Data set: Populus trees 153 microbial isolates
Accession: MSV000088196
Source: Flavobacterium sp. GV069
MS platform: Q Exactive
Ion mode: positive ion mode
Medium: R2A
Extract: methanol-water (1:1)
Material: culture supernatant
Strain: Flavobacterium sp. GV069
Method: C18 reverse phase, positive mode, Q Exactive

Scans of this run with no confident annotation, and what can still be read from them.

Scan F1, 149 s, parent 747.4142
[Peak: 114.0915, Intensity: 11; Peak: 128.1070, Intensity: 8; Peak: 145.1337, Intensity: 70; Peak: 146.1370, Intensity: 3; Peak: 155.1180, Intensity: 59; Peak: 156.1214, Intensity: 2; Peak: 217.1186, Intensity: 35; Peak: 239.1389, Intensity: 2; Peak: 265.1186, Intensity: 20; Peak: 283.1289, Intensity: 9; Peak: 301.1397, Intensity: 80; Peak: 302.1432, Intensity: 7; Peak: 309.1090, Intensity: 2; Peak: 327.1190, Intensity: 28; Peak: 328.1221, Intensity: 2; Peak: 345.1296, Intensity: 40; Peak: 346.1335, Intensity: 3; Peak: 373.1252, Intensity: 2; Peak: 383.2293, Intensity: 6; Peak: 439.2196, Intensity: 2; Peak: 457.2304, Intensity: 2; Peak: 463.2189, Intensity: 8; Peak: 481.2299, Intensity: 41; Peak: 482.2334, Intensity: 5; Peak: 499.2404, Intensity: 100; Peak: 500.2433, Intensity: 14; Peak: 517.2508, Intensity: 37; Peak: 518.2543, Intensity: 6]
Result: Ion formula probably C33H59N6O13+. This ion alone may not settle the call. Estimated probability 0.73.
Peak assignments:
114.0915: C6H12NO+
128.1070: C7H14NO+
145.1337: C7H17N2O+
155.1180: C8H15N2O+
217.1186: C9H17N2O4+
265.1186: C13H17N2O4+
283.1289: C13H19N2O5+
301.1397: C13H21N2O6+
327.1190: C14H19N2O7+
345.1296: C14H21N2O8+
383.2293: C18H31N4O5+
463.2189: C21H35O11+
517.2508: C22H37N4O10+

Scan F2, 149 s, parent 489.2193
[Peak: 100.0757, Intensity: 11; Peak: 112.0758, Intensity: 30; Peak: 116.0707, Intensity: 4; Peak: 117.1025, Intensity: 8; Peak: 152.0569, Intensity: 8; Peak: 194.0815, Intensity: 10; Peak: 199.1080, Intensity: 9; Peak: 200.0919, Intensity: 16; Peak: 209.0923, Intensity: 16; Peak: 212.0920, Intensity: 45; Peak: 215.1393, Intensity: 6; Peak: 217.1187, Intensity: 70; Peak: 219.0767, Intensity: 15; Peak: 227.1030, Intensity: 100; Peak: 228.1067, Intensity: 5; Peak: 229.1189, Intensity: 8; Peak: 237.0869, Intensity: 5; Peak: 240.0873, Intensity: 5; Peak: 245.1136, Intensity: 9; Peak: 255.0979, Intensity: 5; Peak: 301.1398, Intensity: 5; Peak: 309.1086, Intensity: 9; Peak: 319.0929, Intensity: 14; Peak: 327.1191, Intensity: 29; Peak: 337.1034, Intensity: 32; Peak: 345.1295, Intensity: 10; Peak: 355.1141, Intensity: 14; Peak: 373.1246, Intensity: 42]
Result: Small ions: 117.1025 C5H13N2O+, 112.0758 C6H10NO+, 100.0757 C5H10NO+.

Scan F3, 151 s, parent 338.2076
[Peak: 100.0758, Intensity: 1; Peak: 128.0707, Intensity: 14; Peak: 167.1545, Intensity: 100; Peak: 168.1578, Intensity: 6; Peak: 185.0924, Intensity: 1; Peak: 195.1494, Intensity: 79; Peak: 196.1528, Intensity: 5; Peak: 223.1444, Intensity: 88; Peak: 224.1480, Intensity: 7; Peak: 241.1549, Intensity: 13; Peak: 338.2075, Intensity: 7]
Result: Likely formula C17H27N3O4 ([M+H]+, ion C17H28N3O4+). Estimated probability 0.89.
Peak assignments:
128.0707: C6H10NO2+
167.1545: C10H19N2+
195.1494: C11H19N2O+
223.1444: C12H19N2O2+
241.1549: C12H21N2O3+
338.2075: C17H28N3O4+ precursor

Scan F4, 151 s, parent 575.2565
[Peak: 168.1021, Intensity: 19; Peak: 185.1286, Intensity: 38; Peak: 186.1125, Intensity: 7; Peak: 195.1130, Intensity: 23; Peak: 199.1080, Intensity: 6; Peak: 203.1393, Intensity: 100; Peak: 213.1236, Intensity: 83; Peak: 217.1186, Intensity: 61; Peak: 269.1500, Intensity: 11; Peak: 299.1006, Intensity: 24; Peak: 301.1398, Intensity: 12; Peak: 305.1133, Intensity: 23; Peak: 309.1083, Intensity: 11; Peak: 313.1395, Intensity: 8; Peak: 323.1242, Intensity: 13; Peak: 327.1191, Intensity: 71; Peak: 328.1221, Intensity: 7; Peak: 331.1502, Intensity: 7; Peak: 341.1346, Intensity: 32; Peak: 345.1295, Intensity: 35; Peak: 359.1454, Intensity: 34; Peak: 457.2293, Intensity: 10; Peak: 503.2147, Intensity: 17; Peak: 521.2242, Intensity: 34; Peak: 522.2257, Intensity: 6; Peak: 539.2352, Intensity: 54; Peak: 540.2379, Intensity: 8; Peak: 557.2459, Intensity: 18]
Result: Formula candidates: C24H39N4O12+ (score 0.36, explains 100%). Mass differences fit H2O to 557.2459, 2 H2O to 539.2352, 3 H2O to 521.2242. Small ions: 168.1021 C9H14NO2+.

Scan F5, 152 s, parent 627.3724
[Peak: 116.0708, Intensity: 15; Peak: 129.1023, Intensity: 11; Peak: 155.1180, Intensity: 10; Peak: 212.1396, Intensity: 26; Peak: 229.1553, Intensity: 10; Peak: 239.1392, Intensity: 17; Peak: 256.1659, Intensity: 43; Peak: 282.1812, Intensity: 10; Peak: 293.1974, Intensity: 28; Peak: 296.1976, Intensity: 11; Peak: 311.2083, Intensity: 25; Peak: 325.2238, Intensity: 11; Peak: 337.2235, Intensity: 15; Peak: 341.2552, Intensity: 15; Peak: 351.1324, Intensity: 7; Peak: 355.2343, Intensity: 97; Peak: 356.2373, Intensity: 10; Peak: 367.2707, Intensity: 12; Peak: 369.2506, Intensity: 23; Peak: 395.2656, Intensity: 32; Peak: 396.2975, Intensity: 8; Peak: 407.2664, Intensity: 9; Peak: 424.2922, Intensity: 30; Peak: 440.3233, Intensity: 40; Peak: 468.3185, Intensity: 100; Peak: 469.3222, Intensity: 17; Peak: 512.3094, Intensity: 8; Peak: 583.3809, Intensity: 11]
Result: Formula candidates: C29H51N6O9+ (score 0.49, explains 96%). Mass differences fit C8H13NO5 to 424.2922. Small ions: 155.1180 C8H15N2O+, 129.1023 C6H13N2O+, 116.0708 C5H10NO2+.

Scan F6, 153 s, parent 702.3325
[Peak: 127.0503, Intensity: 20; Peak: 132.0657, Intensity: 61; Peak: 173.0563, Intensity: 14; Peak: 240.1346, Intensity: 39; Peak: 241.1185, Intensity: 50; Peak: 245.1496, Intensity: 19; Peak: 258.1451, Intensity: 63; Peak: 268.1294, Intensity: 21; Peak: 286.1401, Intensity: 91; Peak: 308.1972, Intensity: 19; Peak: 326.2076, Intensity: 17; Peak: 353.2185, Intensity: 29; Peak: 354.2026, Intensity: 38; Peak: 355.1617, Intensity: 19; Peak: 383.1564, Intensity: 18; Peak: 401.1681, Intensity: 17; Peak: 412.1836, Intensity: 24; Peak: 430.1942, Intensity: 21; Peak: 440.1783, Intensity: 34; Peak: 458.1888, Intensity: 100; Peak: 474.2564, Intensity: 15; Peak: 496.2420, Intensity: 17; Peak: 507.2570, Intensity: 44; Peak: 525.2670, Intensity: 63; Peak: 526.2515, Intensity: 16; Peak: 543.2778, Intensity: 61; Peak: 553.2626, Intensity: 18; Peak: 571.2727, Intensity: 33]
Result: Likely formula C29H47N7O13 ([M+H]+, ion C29H48N7O13+). Estimated probability 0.82.
Peak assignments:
127.0503: C5H7N2O2+
132.0657: C5H10NO3+
240.1346: C11H18N3O3+
241.1185: C11H17N2O4+
245.1496: C11H21N2O4+
258.1451: C11H20N3O4+
268.1294: C12H18N3O4+
286.1401: C12H20N3O5+
308.1972: C16H26N3O3+
326.2076: C16H28N3O4+
353.2185: C17H29N4O4+
354.2026: C17H28N3O5+
355.1617: C15H23N4O6+
383.1564: C16H23N4O7+
401.1681: C16H25N4O8+
412.1836: C17H26N5O7+
430.1942: C17H28N5O8+
440.1783: C18H26N5O8+
458.1888: C18H28N5O9+
507.2570: C23H35N6O7+
553.2626: C24H37N6O9+
571.2727: C24H39N6O10+

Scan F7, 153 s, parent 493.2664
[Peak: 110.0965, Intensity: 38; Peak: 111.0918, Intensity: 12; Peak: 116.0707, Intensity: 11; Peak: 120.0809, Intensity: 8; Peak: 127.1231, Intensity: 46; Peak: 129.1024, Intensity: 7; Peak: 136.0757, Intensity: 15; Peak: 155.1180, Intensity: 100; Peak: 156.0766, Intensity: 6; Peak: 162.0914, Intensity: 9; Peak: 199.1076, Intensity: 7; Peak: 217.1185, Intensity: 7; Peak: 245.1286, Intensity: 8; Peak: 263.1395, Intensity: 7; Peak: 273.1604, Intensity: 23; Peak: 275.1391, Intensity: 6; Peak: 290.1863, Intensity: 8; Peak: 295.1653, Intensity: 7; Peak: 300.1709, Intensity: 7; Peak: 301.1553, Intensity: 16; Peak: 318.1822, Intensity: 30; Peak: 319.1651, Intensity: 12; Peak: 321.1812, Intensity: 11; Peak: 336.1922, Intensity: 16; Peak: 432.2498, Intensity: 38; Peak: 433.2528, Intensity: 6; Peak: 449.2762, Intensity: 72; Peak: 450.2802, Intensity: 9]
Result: Formula candidates: C24H37N4O7+ (score 0.13, explains 97%). Mass differences fit CO2 to 449.2762. Small ions: 156.0766 C6H10N3O2+, 155.1180 C8H15N2O+, 136.0757 C8H10NO+, 129.1024 C6H13N2O+, 127.1231 C7H15N2+, 120.0809 C8H10N+, 116.0707 C5H10NO2+, 111.0918 C6H11N2+, 110.0965 C7H12N+.

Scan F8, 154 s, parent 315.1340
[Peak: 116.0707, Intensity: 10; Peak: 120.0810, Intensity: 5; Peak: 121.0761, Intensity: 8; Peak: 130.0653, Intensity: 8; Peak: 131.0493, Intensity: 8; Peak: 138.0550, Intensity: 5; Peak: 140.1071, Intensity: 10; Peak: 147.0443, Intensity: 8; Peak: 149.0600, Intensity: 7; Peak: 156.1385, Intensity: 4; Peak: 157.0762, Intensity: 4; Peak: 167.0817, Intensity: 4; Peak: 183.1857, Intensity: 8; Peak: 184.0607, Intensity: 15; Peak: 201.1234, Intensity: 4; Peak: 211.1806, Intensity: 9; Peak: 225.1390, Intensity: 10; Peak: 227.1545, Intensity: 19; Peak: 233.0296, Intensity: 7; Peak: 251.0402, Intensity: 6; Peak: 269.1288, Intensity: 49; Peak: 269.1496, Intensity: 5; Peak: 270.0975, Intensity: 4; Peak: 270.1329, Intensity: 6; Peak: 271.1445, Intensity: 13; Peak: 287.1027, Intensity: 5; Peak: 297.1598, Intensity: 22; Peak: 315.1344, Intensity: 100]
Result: Likely formula C17H18N2O4 ([M+H]+, ion C17H19N2O4+). Estimated probability 0.83.
Peak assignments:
116.0707: C5H10NO2+
120.0810: C8H10N+
121.0761: C7H9N2+
130.0653: C9H8N+
131.0493: C9H7O+
138.0550: C7H8NO2+
140.1071: C8H14NO+
147.0443: C9H7O2+
149.0600: C9H9O2+
157.0762: C10H9N2+
167.0817: C8H11N2O2+
184.0607: C8H10NO4+
225.1390: C15H17N2+
227.1545: C15H19N2+
269.1288: C16H17N2O2+
271.1445: C16H19N2O2+
287.1027: C15H15N2O4+
315.1344: C17H19N2O4+ precursor

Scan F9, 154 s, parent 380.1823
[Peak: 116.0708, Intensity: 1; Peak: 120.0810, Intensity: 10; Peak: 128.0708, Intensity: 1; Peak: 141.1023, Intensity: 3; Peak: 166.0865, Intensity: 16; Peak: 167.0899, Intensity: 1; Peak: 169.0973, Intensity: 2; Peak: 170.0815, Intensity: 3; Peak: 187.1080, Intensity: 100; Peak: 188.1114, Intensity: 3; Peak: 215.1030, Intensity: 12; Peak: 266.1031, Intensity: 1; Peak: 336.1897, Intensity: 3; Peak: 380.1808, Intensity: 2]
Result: [M+H]+ of C18H25N3O6; a weak lead is Asp-Val-Phe, CC(C)C(NC(=O)C(N)CC(=O)O)C(=O)NC(Cc1ccccc1)C(=O)O or something close to it. Estimated probability 0.55.
Peak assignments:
120.0810: C8H10N+
166.0865: C9H12NO2+
187.1080: C8H15N2O3+
215.1030: C9H15N2O4+
380.1808: C18H26N3O6+ precursor
Candidates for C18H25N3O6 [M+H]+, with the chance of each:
Asp-Val-Phe, CC(C)C(NC(=O)C(N)CC(=O)O)C(=O)NC(Cc1ccccc1)C(=O)O (0.55)
other (0.45)

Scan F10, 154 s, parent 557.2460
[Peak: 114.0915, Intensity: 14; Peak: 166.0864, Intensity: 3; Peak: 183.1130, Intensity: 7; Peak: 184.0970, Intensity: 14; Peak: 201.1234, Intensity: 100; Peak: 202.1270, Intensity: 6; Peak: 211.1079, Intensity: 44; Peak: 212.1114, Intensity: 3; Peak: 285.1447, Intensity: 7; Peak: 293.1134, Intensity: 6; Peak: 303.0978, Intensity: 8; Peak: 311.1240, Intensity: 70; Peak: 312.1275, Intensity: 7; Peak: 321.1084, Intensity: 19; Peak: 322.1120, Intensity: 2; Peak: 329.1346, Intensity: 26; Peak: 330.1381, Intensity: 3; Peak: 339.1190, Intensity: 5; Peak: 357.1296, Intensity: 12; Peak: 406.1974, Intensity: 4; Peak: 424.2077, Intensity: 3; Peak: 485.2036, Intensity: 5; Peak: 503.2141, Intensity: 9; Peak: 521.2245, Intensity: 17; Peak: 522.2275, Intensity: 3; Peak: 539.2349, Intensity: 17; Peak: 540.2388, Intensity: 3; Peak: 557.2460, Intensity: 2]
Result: Formula candidates: C24H37N4O11+ (score 0.68, explains 97%). Top candidate: [M+H]+ of C24H36N4O11. Assuming C24H37N4O11+: assigned ions: 539.2349 C24H35N4O10+, 521.2245 C24H33N4O9+, 503.2141 C24H31N4O8+, 406.1974 C20H28N3O6+, 357.1296 C15H21N2O8+, 339.1190 C15H19N2O7+, 329.1346 C14H21N2O7+, 321.1084 C15H17N2O6+, 311.1240 C14H19N2O6+, 303.0978 C15H15N2O5+, 293.1134 C14H17N2O5+, 285.1447 C13H21N2O5+, 211.1079 C10H15N2O3+, 201.1234 C9H17N2O3+, 184.0970 C9H14NO3+, 183.1130 C9H15N2O2+, 114.0915 C6H12NO+. Mass differences fit H2O to 539.2349, 2 H2O to 521.2245.

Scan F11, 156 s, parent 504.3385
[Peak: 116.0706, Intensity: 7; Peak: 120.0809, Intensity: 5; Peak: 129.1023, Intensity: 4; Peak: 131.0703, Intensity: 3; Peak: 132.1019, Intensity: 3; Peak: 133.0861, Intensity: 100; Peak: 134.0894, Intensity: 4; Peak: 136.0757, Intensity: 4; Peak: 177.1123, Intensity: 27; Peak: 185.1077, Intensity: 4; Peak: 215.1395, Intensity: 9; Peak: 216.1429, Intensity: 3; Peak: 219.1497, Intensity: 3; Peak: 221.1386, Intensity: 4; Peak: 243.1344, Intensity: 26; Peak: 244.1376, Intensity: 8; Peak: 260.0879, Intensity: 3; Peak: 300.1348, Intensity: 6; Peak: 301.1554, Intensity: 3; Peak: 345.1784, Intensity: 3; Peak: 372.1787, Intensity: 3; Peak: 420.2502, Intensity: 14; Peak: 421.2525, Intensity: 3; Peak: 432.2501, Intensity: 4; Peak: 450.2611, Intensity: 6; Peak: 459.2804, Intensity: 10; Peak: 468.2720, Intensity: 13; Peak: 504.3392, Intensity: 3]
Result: Likely formula C22H46O11 ([M+NH4]+, ion C22H50NO11+). Estimated probability 0.79.
Peak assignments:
133.0861: C6H13O3+
177.1123: C8H17O4+
221.1386: C10H21O5+
459.2804: C20H43O11+
504.3392: C22H50NO11+ precursor
Candidates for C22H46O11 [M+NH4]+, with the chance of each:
CCOCCOCCOCCOCCOCCOCCOCCOCCOCCOCCO (0.22)
other (0.78)

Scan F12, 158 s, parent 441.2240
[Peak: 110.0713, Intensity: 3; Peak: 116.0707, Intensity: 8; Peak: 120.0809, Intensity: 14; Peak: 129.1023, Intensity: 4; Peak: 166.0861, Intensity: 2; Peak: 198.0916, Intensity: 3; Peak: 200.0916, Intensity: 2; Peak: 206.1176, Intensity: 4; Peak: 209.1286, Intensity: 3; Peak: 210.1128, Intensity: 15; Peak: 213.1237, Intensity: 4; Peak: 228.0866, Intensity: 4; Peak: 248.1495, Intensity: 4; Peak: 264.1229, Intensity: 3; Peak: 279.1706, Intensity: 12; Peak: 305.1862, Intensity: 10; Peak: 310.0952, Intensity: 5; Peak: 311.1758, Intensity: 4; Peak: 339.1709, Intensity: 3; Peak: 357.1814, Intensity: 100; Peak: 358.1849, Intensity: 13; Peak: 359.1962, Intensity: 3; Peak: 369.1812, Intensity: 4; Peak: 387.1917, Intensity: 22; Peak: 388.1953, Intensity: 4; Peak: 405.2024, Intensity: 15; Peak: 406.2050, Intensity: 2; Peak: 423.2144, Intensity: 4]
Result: Ion formula probably C21H33N2O8+. Estimated probability 0.56.
Peak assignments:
116.0707: C5H10NO2+
120.0809: C8H10N+
206.1176: C12H16NO2+
210.1128: C11H16NO3+
213.1237: C10H17N2O3+
279.1706: C15H23N2O3+
305.1862: C17H25N2O3+
357.1814: C20H25N2O4+
387.1917: C21H27N2O5+
405.2024: C21H29N2O6+

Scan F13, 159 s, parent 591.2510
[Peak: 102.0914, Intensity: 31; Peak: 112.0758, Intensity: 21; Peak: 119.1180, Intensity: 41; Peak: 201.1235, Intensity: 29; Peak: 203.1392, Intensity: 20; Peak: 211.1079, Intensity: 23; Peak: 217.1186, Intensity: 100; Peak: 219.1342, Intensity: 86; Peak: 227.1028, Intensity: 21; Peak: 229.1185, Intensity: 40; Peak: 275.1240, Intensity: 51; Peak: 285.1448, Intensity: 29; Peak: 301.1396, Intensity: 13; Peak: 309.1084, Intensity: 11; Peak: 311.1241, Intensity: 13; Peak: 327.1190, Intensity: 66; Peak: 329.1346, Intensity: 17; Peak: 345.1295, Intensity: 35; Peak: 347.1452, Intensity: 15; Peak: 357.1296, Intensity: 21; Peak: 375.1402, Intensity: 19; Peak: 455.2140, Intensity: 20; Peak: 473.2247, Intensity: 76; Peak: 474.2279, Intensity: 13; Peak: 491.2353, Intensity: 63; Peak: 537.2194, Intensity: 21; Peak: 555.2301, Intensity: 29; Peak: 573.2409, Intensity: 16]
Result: Likely formula C24H38N4O13 ([M+H]+, ion C24H39N4O13+). Estimated probability 0.88.
Peak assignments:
102.0914: C5H12NO+
112.0758: C6H10NO+
119.1180: C5H15N2O+
201.1235: C9H17N2O3+
203.1392: C9H19N2O3+
211.1079: C10H15N2O3+
217.1186: C9H17N2O4+
219.1342: C9H19N2O4+
227.1028: C10H15N2O4+
229.1185: C10H17N2O4+
275.1240: C11H19N2O6+
285.1448: C13H21N2O5+
301.1396: C13H21N2O6+
309.1084: C14H17N2O6+
311.1241: C14H19N2O6+
327.1190: C14H19N2O7+
329.1346: C14H21N2O7+
345.1295: C14H21N2O8+
347.1452: C14H23N2O8+
357.1296: C15H21N2O8+
375.1402: C15H23N2O9+
491.2353: C20H35N4O10+
537.2194: C24H33N4O10+
555.2301: C24H35N4O11+
573.2409: C24H37N4O12+

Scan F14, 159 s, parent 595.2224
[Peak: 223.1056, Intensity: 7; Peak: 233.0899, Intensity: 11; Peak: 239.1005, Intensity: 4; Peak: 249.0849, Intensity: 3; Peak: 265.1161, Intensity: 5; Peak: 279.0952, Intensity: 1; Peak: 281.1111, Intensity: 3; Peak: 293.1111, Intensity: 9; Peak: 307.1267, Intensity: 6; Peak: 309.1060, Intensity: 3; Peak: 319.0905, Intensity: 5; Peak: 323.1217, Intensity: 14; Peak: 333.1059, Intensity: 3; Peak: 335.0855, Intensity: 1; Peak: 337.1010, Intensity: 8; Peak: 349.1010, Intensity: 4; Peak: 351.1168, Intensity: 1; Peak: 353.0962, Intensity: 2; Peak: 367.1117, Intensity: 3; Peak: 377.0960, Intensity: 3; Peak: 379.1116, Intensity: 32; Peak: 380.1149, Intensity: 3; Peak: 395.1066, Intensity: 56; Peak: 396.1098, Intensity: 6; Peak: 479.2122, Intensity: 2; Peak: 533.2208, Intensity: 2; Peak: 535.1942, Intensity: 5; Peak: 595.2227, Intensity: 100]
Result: Likely formula C24H36N4O12 ([M+Na]+, ion C24H36N4NaO12+). Estimated probability 0.88.
Peak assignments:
223.1056: C9H16N2NaO3+
233.0899: C10H14N2NaO3+
239.1005: C9H16N2NaO4+
249.0849: C10H14N2NaO4+
265.1161: C11H18N2NaO4+
281.1111: C11H18N2NaO5+
293.1111: C12H18N2NaO5+
307.1267: C13H20N2NaO5+
309.1060: C12H18N2NaO6+
319.0905: C13H16N2NaO6+
323.1217: C13H20N2NaO6+
333.1059: C14H18N2NaO6+
337.1010: C13H18N2NaO7+
349.1010: C14H18N2NaO7+
353.0962: C13H18N2NaO8+
367.1117: C14H20N2NaO8+
377.0960: C15H18N2NaO8+
379.1116: C15H20N2NaO8+
395.1066: C15H20N2NaO9+
595.2227: C24H36N4NaO12+ precursor

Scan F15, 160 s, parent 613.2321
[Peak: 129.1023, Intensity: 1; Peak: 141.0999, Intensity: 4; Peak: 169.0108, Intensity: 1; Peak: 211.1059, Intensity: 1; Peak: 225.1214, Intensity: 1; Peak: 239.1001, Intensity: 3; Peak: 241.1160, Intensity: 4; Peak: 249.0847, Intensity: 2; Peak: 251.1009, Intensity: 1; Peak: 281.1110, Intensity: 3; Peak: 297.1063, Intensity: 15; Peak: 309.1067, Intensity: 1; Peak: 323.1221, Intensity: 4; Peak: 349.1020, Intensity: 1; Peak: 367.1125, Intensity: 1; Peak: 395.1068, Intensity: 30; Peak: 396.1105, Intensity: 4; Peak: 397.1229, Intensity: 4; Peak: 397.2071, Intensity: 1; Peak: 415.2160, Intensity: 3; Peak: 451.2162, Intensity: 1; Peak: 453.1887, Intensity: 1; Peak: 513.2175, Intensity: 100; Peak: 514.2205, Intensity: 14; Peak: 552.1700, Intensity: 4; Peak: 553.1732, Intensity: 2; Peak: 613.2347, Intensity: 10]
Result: Likely formula C24H38N4O13 ([M+Na]+, ion C24H38N4NaO13+). Estimated probability 0.76.
Peak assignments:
241.1160: C9H18N2NaO4+
297.1063: C11H18N2NaO6+
323.1221: C13H20N2NaO6+
395.1068: C15H20N2NaO9+
513.2175: C20H34N4NaO10+
613.2347: C24H38N4NaO13+ precursor
Candidates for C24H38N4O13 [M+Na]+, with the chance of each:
O=C(O)C=CC(=O)N(O)CCCCCNC(=O)CC(O)(CC(=O)NCCCCCN(O)C(=O)CCC(=O)O)C(=O)O (in silico) (0.13)
other (0.87)

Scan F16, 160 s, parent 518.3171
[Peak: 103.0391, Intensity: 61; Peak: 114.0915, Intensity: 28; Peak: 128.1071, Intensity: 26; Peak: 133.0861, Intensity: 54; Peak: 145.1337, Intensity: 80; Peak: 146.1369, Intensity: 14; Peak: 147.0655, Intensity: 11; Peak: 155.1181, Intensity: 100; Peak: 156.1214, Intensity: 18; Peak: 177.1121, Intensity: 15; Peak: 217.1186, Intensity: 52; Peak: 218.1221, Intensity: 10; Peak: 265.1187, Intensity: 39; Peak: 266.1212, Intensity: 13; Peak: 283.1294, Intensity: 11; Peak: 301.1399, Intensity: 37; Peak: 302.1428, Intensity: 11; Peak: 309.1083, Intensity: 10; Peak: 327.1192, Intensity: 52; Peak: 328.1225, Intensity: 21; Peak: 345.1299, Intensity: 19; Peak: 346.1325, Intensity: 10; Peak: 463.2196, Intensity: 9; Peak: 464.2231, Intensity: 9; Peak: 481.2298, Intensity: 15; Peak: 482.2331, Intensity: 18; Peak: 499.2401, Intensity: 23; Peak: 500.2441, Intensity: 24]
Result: Ion formula C22H48NO12+; adduct and structure open. This scan alone may not settle the call. Much of the strong signal is not assigned to this ion.

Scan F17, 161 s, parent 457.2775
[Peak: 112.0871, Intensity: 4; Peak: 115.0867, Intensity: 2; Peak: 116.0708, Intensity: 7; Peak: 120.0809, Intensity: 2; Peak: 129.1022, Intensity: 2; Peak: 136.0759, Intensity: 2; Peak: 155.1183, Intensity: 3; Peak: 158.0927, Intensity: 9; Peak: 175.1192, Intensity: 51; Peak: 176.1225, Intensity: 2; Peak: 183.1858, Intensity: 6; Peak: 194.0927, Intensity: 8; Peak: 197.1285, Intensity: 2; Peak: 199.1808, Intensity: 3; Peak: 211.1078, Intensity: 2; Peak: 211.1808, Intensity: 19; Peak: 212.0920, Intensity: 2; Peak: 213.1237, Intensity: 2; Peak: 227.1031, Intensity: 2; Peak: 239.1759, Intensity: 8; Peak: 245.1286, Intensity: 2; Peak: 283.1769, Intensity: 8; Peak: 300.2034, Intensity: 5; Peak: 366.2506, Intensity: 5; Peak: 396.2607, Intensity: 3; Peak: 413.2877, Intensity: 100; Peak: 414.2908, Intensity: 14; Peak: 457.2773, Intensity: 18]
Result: Formula candidates: C20H37N6O6+ (score 0.30, explains 94%). Mass differences fit CO2 to 413.2877. Small ions: 158.0927 C6H12N3O2+, 116.0708 C5H10NO2+.

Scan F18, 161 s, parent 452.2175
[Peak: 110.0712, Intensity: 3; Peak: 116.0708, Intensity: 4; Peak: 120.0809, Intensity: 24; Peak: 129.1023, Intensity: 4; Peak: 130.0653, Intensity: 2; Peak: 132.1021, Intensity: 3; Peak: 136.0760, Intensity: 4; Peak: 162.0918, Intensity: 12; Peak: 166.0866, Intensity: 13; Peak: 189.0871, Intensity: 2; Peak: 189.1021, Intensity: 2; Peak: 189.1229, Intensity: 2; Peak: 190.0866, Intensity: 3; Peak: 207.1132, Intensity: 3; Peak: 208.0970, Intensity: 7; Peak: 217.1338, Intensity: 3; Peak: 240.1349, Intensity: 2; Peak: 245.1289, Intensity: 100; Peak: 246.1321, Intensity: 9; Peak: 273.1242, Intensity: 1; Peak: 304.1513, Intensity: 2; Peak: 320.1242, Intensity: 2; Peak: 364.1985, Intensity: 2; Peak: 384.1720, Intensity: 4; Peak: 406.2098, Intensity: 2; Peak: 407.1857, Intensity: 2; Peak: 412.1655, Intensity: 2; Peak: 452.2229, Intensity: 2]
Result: Ion formula probably C25H30N3O5+. Estimated probability 0.69.
Peak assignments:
120.0809: C8H10N+
136.0760: C8H10NO+
162.0918: C10H12NO+
166.0866: C9H12NO2+
208.0970: C11H14NO3+
245.1289: C14H17N2O2+
452.2229: C25H30N3O5+ precursor

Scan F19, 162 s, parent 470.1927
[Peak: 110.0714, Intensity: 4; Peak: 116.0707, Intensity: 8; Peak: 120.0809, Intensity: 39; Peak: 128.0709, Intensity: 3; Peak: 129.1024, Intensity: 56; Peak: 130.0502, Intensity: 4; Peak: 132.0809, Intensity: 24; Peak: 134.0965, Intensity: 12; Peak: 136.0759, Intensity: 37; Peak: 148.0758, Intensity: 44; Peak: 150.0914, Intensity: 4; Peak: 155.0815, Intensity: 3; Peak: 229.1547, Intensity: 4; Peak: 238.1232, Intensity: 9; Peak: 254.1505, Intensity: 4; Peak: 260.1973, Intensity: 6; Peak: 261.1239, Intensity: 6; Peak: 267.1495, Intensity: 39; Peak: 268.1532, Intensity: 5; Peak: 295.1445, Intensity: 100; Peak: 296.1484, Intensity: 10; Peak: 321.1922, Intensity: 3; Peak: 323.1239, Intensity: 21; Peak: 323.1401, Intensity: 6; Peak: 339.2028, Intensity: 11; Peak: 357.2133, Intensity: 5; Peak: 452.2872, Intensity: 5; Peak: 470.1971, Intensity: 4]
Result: Likely formula C24H27N3O7 ([M+H]+, ion C24H28N3O7+). Estimated probability 0.80.
Peak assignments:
116.0707: C5H10NO2+
120.0809: C8H10N+
129.1024: C6H13N2O+
132.0809: C9H10N+
134.0965: C9H12N+
136.0759: C8H10NO+
148.0758: C9H10NO+
150.0914: C9H12NO+
238.1232: C16H16NO+
254.1505: C12H20N3O3+
261.1239: C14H17N2O3+
267.1495: C17H19N2O+
295.1445: C18H19N2O2+
323.1239: C15H19N2O6+
323.1401: C19H19N2O3+
470.1971: C24H28N3O7+ precursor
